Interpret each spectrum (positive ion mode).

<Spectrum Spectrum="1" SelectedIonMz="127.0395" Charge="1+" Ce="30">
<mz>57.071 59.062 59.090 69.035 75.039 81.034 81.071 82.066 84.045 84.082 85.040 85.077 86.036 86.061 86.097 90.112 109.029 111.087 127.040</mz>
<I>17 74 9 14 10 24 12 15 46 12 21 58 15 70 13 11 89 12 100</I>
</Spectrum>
By mass alone: 109.029 C6H5O2+, 85.040 C3H5N2O+, 81.034 C5H5O+, 69.035 C4H5O+. tR 15.5 min.

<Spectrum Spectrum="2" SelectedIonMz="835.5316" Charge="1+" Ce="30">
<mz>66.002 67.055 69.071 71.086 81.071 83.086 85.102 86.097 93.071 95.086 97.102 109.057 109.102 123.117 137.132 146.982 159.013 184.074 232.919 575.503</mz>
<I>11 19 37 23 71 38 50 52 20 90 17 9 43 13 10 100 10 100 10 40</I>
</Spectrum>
By mass alone: 137.132 C10H17+, 123.117 C9H15+, 109.102 C8H13+, 97.102 C7H13+, 95.086 C7H11+, 93.071 C7H9+, 86.097 C5H12N+, 85.102 C6H13+, 83.086 C6H11+, 81.071 C6H9+, 71.086 C5H11+, 69.071 C5H9+, 67.055 C5H7+. tR 15.5 min.

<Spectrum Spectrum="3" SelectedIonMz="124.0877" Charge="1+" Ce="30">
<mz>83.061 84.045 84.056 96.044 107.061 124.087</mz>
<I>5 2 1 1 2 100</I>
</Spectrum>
By mass alone: 107.061 C6H7N2+, 83.061 C4H7N2+. tR 15.5 min.

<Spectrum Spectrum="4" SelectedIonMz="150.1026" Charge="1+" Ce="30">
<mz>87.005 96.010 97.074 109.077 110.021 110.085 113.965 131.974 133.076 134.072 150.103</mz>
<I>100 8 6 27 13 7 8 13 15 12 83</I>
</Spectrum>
By mass alone: 133.076 C8H9N2+, 109.077 C6H9N2+. tR 15.5 min.

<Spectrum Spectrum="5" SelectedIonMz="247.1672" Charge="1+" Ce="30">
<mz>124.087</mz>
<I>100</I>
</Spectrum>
Possibly a dimer of the ion at 124.087. By mass alone: 124.087 C6H10N3+. tR 15.6 min.

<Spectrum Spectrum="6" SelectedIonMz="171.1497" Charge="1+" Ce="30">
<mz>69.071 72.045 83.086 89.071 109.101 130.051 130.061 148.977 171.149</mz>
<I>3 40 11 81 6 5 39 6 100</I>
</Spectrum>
By mass alone: 109.101 C8H13+, 89.071 C3H9N2O+, 83.086 C6H11+, 72.045 C3H6NO+. tR 15.6 min.

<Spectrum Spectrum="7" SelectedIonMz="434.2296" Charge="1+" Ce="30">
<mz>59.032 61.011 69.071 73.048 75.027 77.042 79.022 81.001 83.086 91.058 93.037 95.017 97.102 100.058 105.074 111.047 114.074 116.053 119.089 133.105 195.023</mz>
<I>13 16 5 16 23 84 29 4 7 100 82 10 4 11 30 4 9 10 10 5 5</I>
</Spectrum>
By mass alone: 83.086 C6H11+, 69.071 C5H9+. tR 15.6 min.

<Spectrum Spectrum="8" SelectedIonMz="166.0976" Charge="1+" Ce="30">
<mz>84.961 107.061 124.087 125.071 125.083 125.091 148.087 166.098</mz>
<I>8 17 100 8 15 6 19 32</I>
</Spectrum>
By mass alone: 124.087 C6H10N3+, 107.061 C6H7N2+. tR 15.6 min.

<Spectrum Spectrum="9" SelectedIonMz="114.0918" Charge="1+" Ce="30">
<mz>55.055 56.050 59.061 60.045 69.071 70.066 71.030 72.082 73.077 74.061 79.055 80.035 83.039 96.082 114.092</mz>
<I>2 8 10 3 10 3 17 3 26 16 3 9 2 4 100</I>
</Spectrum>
By mass alone: 96.082 C6H10N+, 74.061 C3H8NO+, 73.077 C3H9N2+, 72.082 C4H10N+, 70.066 C4H8N+, 69.071 C5H9+, 60.045 C2H6NO+, 59.061 C2H7N2+, 56.050 C3H6N+, 55.055 C4H7+. tR 15.6 min.

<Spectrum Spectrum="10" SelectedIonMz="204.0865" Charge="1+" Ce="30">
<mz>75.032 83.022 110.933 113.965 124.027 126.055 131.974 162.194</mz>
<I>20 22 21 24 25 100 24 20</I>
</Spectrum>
Not annotated. tR 15.6 min.

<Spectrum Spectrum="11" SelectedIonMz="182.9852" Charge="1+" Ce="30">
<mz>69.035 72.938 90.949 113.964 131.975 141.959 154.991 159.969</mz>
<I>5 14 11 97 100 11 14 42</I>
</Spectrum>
Reads as inorganic or metal-containing ion. Estimated probability 0.80. tR 15.6 min.

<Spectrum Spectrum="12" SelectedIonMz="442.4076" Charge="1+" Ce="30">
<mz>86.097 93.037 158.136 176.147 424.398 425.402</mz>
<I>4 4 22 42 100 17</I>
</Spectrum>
Unknown. tR 15.7 min.

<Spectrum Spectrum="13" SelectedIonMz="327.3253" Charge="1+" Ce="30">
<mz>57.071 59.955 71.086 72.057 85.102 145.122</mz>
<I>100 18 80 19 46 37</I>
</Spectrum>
By mass alone: 85.102 C6H13+, 71.086 C5H11+, 57.071 C4H9+. tR 15.7 min.

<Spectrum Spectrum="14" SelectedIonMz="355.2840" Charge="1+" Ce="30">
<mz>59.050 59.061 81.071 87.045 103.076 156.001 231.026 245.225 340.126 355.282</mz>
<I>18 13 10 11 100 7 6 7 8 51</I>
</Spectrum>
By mass alone: 87.045 C4H7O2+, 81.071 C6H9+, 59.061 C2H7N2+, 59.050 C3H7O+. tR 15.7 min.

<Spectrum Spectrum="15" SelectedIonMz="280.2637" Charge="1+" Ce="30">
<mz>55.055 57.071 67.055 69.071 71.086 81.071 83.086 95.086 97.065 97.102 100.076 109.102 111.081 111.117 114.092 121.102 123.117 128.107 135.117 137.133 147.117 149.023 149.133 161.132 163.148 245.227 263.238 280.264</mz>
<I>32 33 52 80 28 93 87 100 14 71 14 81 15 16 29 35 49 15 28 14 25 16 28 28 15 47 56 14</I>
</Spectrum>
By mass alone: 163.148 C12H19+, 149.133 C11H17+, 137.133 C10H17+, 135.117 C10H15+, 123.117 C9H15+, 121.102 C9H13+, 111.117 C8H15+, 109.102 C8H13+, 100.076 C5H10NO+, 97.102 C7H13+, 97.065 C6H9O+, 95.086 C7H11+, 83.086 C6H11+, 81.071 C6H9+, 71.086 C5H11+, 69.071 C5H9+, 67.055 C5H7+, 57.071 C4H9+, 55.055 C4H7+. tR 15.7 min.

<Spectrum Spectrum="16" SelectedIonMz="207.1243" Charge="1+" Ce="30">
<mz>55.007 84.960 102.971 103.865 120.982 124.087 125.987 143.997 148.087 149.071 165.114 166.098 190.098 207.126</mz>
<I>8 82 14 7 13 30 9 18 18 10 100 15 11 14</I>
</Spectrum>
By mass alone: 166.098 C8H12N3O+, 148.087 C8H10N3+, 124.087 C6H10N3+. tR 15.7 min.

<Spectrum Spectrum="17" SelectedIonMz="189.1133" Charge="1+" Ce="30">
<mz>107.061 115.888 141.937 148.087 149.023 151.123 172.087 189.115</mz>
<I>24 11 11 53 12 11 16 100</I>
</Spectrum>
By mass alone: 148.087 C8H10N3+, 107.061 C6H7N2+. tR 15.7 min.

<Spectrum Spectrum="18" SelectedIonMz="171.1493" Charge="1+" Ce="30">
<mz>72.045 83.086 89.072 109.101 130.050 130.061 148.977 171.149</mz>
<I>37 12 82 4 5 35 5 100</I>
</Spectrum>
By mass alone: 109.101 C8H13+, 89.072 C3H9N2O+, 83.086 C6H11+, 72.045 C3H6NO+. tR 15.7 min.

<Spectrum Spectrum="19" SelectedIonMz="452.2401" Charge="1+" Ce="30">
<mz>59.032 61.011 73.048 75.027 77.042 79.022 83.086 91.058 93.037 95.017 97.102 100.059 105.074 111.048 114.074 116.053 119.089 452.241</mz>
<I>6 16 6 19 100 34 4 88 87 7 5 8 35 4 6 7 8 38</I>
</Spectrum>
By mass alone: 97.102 C7H13+. tR 15.8 min.

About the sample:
Organism: Zea mays
Acquired on: Thermo Q Exactive Orbitrap
Study design: Maize plants were grown under different temperature regimes (normal, hot day, hot day and hot night). Developing kernels were sampled at several days after pollination.
Treatment: control temperature (normal day / normal night)
Time: 16 days after pollination
Method: positive mode
Material: Maize kernel
This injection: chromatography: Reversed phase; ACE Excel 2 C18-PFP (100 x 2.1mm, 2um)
Dataset: 2014 Biotron Experiment Metabolites
